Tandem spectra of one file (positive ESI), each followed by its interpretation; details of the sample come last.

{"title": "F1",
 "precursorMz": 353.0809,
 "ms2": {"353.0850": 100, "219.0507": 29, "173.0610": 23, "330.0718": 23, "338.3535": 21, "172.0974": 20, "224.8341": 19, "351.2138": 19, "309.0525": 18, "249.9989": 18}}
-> Best ion formula, uncertain: C18H18KO5+. This ion alone may not settle the call. Much of the strong signal is not assigned to this ion. Eluted at 0.8 min.

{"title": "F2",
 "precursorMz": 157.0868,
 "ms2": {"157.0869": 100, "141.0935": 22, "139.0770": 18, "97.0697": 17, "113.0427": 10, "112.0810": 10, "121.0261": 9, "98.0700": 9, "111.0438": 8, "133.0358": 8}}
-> Ion formula C8H13O3+; adduct and structure open. Eluted at 0.9 min.

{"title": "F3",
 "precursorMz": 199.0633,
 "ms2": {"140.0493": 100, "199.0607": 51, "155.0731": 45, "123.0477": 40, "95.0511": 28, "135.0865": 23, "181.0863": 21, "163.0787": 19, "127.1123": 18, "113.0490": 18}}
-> [M+H]+ of C9H10O5; best candidate, uncertain: Syringic acid, COc1cc(C(=O)O)cc(OC)c1O. Much of the strong signal is not assigned to this ion. Eluted at 2.3 min.

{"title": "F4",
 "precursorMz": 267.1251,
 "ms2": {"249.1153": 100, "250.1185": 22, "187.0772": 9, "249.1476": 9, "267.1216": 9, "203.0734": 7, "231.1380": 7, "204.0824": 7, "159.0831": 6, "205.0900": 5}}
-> Best ion formula, uncertain: C14H19O5+. This scan alone may not settle the call. Eluted at 2.7 min.
Annotated peaks: 159.0831 = C11H11O+ loss of C3H8O4; 187.0772 = C12H11O2+ loss of C2H8O3; 203.0734 = C12H11O3+ loss of C2H8O2; 249.1153 = C14H17O4+ loss of H2O

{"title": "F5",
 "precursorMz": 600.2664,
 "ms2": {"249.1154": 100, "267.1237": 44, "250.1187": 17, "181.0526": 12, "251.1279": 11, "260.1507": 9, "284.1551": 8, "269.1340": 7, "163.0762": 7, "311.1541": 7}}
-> [M+NH4]+ of C28H38O13; a weak lead is Lyoniresinol 9'-glucoside, COc1cc(C2c3c(cc(OC)c(O)c3OC)CC(CO)C2COC2OC(CO)C(O)C(O)C2O)cc(OC)c1O or something close to it. Eluted at 2.7 min.
Annotated peaks: 163.0762 = C10H11O2+; 181.0526 = C9H9O4+; 249.1154 = C14H17O4+; 251.1279 = C14H19O4+; 260.1507 = C12H22NO5+; 267.1237 = C14H19O5+; 269.1340 = C21H17+
Ranked candidates for C28H38O13 [M+NH4]+: Lyoniresinol 9'-glucoside, COc1cc(C2c3c(cc(OC)c(O)c3OC)CC(CO)C2COC2OC(CO)C(O)C(O)C2O)cc(OC)c1O (0.61); Lyoniresinol 9-glucoside, COc1cc(C2c3c(cc(OC)c(O)c3OC)CC(COC3OC(CO)C(O)C(O)C3O)C2CO)cc(OC)c1O (0.08); not listed (0.31)

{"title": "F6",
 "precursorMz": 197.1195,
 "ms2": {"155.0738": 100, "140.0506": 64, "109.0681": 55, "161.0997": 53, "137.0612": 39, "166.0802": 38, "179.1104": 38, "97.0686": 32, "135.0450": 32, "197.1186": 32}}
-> Ion formula C11H17O3+; adduct and structure open. This scan alone may not settle the call. Much of the strong signal is not assigned to this ion. Eluted at 2.8 min.

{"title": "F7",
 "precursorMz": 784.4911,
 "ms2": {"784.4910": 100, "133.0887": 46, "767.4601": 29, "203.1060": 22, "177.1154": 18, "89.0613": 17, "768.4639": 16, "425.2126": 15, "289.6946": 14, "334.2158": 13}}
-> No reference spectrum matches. No formula scored well. Precursor loses NH3 to 767.4601. By mass alone: 89.0613 C4H9O2+. Often a marker: 89.0613 (polyethylene glycol unit); isomers are possible. Eluted at 3.2 min.

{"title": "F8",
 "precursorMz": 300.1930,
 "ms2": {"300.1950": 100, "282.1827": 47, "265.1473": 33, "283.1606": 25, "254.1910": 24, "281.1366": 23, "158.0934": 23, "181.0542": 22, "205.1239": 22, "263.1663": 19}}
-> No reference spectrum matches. No formula scored well. Precursor loses H2O to 282.1827. Eluted at 3.3 min.

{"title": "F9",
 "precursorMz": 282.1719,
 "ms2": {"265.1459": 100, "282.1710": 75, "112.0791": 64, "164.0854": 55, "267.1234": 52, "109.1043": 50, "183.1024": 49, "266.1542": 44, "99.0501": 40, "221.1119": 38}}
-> Best ion formula, uncertain: C15H24NO4+. Eluted at 3.4 min.

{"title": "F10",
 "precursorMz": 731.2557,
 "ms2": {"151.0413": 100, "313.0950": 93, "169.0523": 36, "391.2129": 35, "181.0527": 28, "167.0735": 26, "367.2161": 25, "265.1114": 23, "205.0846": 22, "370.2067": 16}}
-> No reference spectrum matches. No formula scored well. Eluted at 3.7 min.

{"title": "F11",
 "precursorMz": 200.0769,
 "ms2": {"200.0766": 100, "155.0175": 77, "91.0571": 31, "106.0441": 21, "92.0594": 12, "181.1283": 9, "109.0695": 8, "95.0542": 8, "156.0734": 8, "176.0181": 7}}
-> Best ion formula, uncertain: C9H14NO2S+. Eluted at 3.7 min.
Annotated peaks: 91.0571 = C4H11S+ loss of C5H3NO2; 155.0175 = C7H7O2S+ loss of C2H7N; 200.0766 = C9H14NO2S+ (precursor)

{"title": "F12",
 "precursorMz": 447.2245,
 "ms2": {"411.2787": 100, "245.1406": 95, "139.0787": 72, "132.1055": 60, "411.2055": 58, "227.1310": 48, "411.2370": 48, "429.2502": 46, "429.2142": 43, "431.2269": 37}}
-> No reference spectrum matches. No formula scored well. Precursor loses H2O to 429.2142, 2 H2O to 411.2055. Eluted at 3.9 min.

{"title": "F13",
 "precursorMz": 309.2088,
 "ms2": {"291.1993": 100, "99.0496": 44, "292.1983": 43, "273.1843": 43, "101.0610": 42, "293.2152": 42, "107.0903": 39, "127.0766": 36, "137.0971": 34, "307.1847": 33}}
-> Best ion formula, uncertain: C18H29O4+. Eluted at 4.0 min.

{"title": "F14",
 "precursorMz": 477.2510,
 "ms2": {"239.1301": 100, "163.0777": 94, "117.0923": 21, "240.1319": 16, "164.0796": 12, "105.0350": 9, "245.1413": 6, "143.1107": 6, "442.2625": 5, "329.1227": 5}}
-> Best ion formula, uncertain: C26H37O8+. Eluted at 4.1 min.
Annotated peaks: 105.0350 = C7H5O+; 117.0923 = C6H13O2+; 163.0777 = C10H11O2+; 239.1301 = C13H19O4+; 245.1413 = C12H21O5+; 329.1227 = C15H21O8+ loss of C11H16

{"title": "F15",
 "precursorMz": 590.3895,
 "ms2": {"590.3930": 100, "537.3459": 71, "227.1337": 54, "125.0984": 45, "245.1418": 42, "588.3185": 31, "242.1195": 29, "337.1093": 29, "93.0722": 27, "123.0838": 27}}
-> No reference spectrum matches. No formula scored well. By mass alone: 93.0722 C7H9+. Eluted at 4.3 min.

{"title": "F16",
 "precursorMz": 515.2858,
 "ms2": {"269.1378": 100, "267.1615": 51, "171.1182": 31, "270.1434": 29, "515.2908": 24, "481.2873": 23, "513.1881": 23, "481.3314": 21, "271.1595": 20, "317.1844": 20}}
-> Best ion formula, uncertain: C24H44NaO10+. This ion alone may not settle the call. Eluted at 4.8 min.

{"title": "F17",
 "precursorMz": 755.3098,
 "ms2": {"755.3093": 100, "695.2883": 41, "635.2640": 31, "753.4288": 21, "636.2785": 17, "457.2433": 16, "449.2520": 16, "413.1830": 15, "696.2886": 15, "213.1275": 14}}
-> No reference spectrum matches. No formula scored well. Precursor loses C2H4O2 to 695.2883. Eluted at 5.0 min.

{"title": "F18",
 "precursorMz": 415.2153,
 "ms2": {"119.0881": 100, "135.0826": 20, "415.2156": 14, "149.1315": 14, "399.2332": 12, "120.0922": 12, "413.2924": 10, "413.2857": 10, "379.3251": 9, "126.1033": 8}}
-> Best ion formula, uncertain: C24H31O6+. Eluted at 5.3 min.
Annotated peaks: 119.0881 = C9H11+; 135.0826 = C9H11O+; 415.2156 = C24H31O6+ (precursor)

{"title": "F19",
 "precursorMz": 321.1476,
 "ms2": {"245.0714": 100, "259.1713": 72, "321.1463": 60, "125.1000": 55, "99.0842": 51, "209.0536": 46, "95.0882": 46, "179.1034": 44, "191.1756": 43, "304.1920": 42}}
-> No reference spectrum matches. No formula scored well. Eluted at 5.3 min.

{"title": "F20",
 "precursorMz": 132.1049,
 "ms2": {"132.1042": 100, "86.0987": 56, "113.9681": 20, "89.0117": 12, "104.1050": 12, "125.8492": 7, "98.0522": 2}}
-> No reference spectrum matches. No formula scored well. Precursor loses CH2O2 to 86.0987. By mass alone: 86.0987 C5H12N+. Often a marker: 86.0987 (leucine or isoleucine immonium); isomers are possible. Eluted at 5.6 min.

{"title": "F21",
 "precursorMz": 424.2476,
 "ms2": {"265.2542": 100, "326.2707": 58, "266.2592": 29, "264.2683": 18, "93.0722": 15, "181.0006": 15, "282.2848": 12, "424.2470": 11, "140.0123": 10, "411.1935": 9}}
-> Best ion formula, uncertain: C19H39NO7P+. Eluted at 5.9 min.
Annotated peaks: 93.0722 = C7H9+; 140.0123 = C2H7NO4P+; 264.2683 = C18H34N+ loss of CH5O7P; 265.2542 = C18H33O+ loss of CH6NO6P; 326.2707 = C19H36NO3+ loss of H3PO4; 424.2470 = C19H39NO7P+ (precursor)
Ranked candidates for C19H38NO7P [M+H]+: 2-(hexadecanoylamino)-3-phosphonooxypropanoic acid, CCCCCCCCCCCCCCCC(=O)NC(COP(=O)(O)O)C(=O)O (0.38); [(2S)-2-(dodecanoylamino)-3-phosphonooxypropyl] butanoate, CCCCCCCCCCCC(=O)NC(COC(=O)CCC)COP(=O)(O)O (0.05); [(2S)-3-(dodecanoylamino)-2-phosphonooxypropyl] butanoate, CCCCCCCCCCCC(=O)NCC(COC(=O)CCC)OP(=O)(O)O (0.03); not listed (0.54)

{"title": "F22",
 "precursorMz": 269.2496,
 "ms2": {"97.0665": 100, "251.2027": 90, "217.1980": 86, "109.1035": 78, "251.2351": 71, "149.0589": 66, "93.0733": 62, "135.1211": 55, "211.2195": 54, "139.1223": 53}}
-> Best ion formula, uncertain: C17H33O2+. Much of the strong signal is not assigned to this ion. Eluted at 6.2 min.

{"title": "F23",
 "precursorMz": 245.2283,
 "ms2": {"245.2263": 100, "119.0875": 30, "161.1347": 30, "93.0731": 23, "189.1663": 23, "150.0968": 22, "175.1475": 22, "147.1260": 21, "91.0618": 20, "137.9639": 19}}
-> Best ion formula, uncertain: C18H29+. This ion alone may not settle the call. Eluted at 6.3 min.

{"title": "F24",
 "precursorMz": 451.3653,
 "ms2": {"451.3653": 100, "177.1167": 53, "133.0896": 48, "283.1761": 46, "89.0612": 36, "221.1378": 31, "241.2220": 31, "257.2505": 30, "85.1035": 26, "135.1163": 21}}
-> Likely formula C24H50O7 ([M+H]+, ion C24H51O7+). Eluted at 6.5 min.

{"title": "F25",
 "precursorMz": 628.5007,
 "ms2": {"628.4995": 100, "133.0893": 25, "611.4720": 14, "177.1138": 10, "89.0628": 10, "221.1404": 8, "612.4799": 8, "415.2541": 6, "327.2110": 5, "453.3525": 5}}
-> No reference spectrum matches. No formula scored well. Precursor loses NH3 to 611.4720. Eluted at 6.9 min.

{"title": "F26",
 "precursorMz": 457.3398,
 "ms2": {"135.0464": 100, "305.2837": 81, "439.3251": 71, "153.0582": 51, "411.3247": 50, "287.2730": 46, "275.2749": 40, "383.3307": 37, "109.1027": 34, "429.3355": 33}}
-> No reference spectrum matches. No formula scored well. By mass alone: 109.1027 C8H13+. Eluted at 7.1 min.

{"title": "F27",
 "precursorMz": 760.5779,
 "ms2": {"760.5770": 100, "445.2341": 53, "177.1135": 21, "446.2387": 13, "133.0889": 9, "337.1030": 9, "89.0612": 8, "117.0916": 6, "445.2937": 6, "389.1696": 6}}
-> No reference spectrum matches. No formula scored well. By mass alone: 89.0612 C4H9O2+. Often a marker: 89.0612 (polyethylene glycol unit); isomers are possible. Eluted at 7.1 min.

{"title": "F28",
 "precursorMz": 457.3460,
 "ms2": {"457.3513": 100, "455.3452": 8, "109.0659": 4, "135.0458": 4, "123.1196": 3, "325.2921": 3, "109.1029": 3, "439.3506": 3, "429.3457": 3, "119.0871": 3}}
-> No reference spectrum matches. No formula scored well. By mass alone: 123.1196 C9H15+, 119.0871 C9H11+, 109.1029 C8H13+. Eluted at 7.1 min.

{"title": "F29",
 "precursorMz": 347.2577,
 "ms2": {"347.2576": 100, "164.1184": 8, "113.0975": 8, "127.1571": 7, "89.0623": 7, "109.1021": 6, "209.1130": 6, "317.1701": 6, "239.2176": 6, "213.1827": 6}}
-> Best ion formula, uncertain: C20H36NaO3+. This ion alone may not settle the call. Eluted at 7.6 min.

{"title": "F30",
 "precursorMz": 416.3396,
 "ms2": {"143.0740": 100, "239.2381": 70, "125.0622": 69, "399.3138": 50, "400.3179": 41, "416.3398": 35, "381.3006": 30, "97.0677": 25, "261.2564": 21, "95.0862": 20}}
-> Best ion formula, uncertain: C23H46NO5+. Eluted at 7.8 min.
Annotated peaks: 95.0862 = C7H11+; 125.0622 = C7H9O2+; 239.2381 = C16H31O+ loss of C7H15NO4; 381.3006 = C23H41O4+ loss of H2O + NH3; 399.3138 = C23H43O5+ loss of NH3; 416.3398 = C23H46NO5+ (precursor)

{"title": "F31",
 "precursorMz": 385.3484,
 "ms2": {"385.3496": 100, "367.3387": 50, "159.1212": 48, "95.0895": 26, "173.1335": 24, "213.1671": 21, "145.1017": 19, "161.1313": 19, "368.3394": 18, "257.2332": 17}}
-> Ion formula C27H45O+; adduct and structure open. Eluted at 8.0 min.

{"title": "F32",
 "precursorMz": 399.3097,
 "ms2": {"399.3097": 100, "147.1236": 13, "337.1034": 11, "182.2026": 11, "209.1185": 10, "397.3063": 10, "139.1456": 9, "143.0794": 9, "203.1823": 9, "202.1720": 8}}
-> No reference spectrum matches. No formula scored well. Eluted at 8.9 min.

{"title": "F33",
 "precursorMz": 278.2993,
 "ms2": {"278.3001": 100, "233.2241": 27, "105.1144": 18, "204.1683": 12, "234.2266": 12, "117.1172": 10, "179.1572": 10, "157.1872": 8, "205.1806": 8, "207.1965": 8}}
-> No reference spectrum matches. No formula scored well. Eluted at 9.5 min.

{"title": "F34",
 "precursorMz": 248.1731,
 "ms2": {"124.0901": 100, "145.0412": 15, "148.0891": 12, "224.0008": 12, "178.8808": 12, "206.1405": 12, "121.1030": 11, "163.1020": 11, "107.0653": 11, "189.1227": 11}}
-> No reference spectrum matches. No formula scored well. By mass alone: 121.1030 C9H13+. Eluted at 10.0 min.

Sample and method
Organism or sample type: Homo sapiens
Acquired on: maXis
Preparation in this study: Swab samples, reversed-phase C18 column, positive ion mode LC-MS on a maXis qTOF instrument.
Material: swab, nose
Method: C18 column, positive mode, maXis
Data set: Surferbiome Morocco
